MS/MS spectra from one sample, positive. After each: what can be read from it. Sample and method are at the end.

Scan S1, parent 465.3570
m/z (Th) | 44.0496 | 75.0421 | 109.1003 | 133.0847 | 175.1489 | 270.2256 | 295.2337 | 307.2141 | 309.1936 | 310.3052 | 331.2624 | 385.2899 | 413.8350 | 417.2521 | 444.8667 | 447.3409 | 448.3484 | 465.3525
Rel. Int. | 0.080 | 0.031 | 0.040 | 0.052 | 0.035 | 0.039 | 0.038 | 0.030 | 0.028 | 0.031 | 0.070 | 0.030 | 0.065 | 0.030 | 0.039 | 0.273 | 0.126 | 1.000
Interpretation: Low-mass fragments fit 109.1003 C8H13+, 44.0496 C2H6N+.

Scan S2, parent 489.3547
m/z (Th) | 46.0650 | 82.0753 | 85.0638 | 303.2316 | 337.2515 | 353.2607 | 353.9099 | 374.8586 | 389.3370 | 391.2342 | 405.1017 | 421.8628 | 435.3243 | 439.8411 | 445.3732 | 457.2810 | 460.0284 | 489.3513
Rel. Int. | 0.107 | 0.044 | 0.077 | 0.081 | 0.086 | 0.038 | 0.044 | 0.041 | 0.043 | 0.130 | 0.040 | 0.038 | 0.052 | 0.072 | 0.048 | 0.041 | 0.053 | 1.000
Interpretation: Neutral losses: 3 H2O to 435.3243. Low-mass fragments fit 46.0650 C2H8N+.

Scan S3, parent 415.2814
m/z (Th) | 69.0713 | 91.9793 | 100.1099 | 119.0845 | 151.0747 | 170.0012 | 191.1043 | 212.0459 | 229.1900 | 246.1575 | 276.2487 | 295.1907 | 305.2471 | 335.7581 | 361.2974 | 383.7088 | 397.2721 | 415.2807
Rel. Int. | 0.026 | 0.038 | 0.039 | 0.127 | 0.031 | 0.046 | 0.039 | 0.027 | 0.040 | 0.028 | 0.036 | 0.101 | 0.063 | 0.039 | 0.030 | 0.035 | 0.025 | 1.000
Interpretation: Tentative composition C24H40NaO4+.

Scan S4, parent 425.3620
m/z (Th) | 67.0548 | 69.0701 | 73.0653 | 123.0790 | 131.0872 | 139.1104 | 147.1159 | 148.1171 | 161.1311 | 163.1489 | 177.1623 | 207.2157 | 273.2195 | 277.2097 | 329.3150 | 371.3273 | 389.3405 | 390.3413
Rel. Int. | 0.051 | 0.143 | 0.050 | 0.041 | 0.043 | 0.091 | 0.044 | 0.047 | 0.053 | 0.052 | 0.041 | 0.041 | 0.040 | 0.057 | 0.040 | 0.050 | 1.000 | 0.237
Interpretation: C26H49O4+; most likely C26H48O4 as [M+H]+. No structure assigned. Estimated probability 0.79.
Peaks: 67.0548: C5H7+; 69.0701: C5H9+; 73.0653: C4H9O+; 147.1159: C11H15+; 161.1311: C12H17+; 177.1623: C13H21+; 389.3405: C26H45O2+ (loss of 2 H2O)

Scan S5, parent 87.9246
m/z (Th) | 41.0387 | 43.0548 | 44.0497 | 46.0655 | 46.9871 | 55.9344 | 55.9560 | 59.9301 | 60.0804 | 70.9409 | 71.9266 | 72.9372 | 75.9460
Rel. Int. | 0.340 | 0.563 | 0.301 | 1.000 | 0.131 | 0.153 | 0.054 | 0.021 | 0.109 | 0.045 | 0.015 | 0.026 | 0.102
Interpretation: Not annotated.

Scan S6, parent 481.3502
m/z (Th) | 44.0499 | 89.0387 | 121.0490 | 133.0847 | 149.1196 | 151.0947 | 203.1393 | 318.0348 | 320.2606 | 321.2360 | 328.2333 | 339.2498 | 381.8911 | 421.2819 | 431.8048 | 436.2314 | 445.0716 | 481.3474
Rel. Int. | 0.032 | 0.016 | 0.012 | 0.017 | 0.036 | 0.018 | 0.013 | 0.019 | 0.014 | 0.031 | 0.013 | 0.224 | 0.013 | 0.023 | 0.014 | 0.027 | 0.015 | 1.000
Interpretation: Low-mass fragments fit 89.0387 C7H5+, 44.0499 C2H6N+.

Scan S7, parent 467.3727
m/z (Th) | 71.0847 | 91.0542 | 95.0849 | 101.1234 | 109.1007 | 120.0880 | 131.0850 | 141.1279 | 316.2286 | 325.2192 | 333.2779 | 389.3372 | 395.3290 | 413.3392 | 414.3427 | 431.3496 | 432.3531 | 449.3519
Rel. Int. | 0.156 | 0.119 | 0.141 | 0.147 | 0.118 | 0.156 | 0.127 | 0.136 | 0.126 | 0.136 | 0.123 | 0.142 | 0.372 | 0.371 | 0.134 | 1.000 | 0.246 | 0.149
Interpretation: Tentative composition C28H51O5+. Estimated probability 0.80.
Structure candidates for C28H50O5 [M+H]+, most likely first: CC(C)C(C)CCC(C)C1CC(O)C2C3C(O)C(O)C4(O)CC(O)CCC4(C)C3CCC12C 13%; something else 87%
Peaks: 71.0847: C5H11+; 91.0542: C7H7+; 95.0849: C7H11+; 109.1007: C8H13+; 131.0850: C10H11+; 141.1279: C9H17O+; 333.2779: C22H37O2+ (loss of C6H14O3); 395.3290: C28H43O+ (loss of H8O4); 413.3392: C28H45O2+ (loss of 3 H2O); 431.3496: C28H47O3+ (loss of 2 H2O)

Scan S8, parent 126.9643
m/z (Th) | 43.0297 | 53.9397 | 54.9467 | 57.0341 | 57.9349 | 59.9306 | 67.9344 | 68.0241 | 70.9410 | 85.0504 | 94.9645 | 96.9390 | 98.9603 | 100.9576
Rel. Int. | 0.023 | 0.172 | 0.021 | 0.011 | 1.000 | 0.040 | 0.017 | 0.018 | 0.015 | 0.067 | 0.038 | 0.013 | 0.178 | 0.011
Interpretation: Reads as inorganic or metal-containing ion. Estimated probability 0.80.

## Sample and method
Sample origin: Homo sapiens
Mass spectrometer: 6545 Q-TOF LC/MS
Dataset: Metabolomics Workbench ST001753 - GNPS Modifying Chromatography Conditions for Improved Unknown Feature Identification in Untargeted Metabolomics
Keywords: GNPS
MassIVE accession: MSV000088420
